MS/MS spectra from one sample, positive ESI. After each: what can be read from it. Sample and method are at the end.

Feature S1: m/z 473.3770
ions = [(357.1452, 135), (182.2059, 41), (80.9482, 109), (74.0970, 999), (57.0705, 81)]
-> Fragments with one fitting formula: 74.0970 C4H12N+, 57.0705 C4H9+. Ranked ion formulas (unconfirmed): C26H53N2O3S+ (score 0.24, explains 47%). Retention time: 792 s.

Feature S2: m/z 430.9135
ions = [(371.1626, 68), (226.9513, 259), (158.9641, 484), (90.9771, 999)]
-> Reads as salt cluster ion (C6H6O12Na7+). Retention time: 793 s.

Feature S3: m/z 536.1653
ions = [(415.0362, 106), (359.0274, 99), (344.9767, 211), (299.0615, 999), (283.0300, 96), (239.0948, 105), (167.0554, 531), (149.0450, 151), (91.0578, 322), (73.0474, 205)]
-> Likely siloxane background ion. Retention time: 793 s.

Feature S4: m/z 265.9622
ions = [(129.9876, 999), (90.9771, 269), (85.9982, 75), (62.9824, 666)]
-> Likely inorganic or metal-containing ion. Retention time: 793 s.

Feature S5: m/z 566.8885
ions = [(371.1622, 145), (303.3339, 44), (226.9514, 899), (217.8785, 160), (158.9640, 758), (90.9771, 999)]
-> Likely inorganic or metal-containing ion. Retention time: 794 s.

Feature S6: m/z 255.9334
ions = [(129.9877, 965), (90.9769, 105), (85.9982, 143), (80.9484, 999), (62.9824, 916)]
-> Likely inorganic or metal-containing ion. Retention time: 794 s.

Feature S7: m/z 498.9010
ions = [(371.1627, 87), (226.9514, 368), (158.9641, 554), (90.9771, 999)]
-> Reads as salt cluster ion (C7H3O10F6Na6+). Retention time: 794 s.

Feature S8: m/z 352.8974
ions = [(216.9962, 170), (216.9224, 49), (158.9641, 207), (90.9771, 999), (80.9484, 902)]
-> Likely inorganic or metal-containing ion. Retention time: 795 s.

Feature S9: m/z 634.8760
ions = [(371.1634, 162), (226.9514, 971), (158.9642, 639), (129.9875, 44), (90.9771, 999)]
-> Likely inorganic or metal-containing ion. Retention time: 795 s.

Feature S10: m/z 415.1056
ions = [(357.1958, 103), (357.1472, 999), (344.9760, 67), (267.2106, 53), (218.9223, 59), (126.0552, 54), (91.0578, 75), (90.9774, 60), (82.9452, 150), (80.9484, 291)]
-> Fragments with one fitting formula: 126.0552 C6H8NO2+. Retention time: 796 s.

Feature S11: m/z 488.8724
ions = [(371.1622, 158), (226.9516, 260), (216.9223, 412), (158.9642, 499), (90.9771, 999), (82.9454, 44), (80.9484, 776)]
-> Likely inorganic or metal-containing ion. Retention time: 798 s.

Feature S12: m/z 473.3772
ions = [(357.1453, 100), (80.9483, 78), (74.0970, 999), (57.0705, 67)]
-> Fragments with one fitting formula: 74.0970 C4H12N+. Ranked ion formulas (unconfirmed): C26H53N2O3S+ (score 0.17, explains 45%). Retention time: 798 s.

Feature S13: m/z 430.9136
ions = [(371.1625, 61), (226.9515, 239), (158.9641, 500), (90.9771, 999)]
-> Reads as salt cluster ion (C6H6O12Na7+). Retention time: 799 s.

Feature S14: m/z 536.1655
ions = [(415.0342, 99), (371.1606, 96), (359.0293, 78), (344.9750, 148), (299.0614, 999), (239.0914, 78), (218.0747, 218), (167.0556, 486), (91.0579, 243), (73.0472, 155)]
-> Likely siloxane background ion. Retention time: 799 s.

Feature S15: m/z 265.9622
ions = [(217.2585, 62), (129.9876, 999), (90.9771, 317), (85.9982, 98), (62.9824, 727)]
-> Likely inorganic or metal-containing ion. Retention time: 799 s.

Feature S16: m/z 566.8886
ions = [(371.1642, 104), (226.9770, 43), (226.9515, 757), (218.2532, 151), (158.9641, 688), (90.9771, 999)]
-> Likely inorganic or metal-containing ion. Retention time: 799 s.

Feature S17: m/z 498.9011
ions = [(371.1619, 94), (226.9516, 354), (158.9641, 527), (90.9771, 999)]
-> Reads as salt cluster ion (C7H3O10F6Na6+). Retention time: 800 s.

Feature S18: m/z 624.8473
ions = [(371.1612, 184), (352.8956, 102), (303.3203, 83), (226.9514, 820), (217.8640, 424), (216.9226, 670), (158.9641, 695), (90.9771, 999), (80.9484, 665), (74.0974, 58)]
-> Likely inorganic or metal-containing ion. Retention time: 800 s.

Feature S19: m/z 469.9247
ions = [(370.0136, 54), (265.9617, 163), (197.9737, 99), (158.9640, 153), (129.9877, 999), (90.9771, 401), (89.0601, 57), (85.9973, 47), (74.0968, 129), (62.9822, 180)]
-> Likely inorganic or metal-containing ion. Retention time: 800 s.

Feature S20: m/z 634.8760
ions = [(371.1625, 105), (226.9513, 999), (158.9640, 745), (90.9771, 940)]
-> Likely inorganic or metal-containing ion. Retention time: 801 s.

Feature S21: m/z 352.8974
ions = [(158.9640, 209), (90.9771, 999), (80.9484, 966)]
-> Likely inorganic or metal-containing ion. Retention time: 802 s.

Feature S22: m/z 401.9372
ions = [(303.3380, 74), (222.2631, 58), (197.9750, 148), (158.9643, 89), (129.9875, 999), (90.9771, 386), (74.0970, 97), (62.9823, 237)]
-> Likely inorganic or metal-containing ion. Retention time: 802 s.

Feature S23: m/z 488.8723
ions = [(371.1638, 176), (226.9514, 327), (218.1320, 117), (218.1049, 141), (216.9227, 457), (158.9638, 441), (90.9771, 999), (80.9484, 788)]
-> Likely inorganic or metal-containing ion. Retention time: 803 s.

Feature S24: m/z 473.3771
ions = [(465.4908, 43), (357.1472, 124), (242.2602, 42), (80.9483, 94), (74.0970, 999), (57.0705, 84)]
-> Fragments with one fitting formula: 74.0970 C4H12N+, 57.0705 C4H9+. Ranked ion formulas (unconfirmed): C26H53N2O3S+ (score 0.21, explains 50%). Retention time: 804 s.

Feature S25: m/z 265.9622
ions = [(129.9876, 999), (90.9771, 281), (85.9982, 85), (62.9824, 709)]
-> Likely inorganic or metal-containing ion. Retention time: 805 s.

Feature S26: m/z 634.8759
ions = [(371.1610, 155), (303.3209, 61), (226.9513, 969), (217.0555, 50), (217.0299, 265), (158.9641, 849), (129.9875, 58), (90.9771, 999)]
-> Likely inorganic or metal-containing ion. Retention time: 806 s.

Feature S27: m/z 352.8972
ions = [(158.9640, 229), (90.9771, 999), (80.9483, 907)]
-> Likely inorganic or metal-containing ion. Retention time: 807 s.

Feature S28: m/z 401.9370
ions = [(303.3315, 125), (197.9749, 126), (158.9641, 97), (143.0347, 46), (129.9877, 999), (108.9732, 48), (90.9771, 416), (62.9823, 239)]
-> Likely inorganic or metal-containing ion. Retention time: 808 s.

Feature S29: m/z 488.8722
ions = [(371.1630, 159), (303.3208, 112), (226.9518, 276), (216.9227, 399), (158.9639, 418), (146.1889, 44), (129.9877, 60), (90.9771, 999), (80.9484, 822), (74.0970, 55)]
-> Likely inorganic or metal-containing ion. Retention time: 808 s.

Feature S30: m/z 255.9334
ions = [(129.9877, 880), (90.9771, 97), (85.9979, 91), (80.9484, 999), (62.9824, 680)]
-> Likely inorganic or metal-containing ion. Retention time: 809 s.

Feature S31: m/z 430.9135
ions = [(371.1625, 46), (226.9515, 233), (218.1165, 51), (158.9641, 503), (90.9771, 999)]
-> Reads as salt cluster ion (C6H6O12Na7+). Retention time: 809 s.

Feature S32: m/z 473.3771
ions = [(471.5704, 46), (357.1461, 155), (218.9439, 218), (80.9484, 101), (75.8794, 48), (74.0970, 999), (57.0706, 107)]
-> Fragments with one fitting formula: 74.0970 C4H12N+. Ranked ion formulas (unconfirmed): C26H53N2O3S+ (score 0.11, explains 34%). Retention time: 809 s.

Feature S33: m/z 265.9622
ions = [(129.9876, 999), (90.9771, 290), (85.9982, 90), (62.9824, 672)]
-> Likely inorganic or metal-containing ion. Retention time: 810 s.

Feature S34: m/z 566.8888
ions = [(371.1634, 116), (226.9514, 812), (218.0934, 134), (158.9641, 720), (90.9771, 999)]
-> Likely inorganic or metal-containing ion. Retention time: 810 s.

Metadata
Source given for the study: environmental samples
Acquired on: Q Exactive
Study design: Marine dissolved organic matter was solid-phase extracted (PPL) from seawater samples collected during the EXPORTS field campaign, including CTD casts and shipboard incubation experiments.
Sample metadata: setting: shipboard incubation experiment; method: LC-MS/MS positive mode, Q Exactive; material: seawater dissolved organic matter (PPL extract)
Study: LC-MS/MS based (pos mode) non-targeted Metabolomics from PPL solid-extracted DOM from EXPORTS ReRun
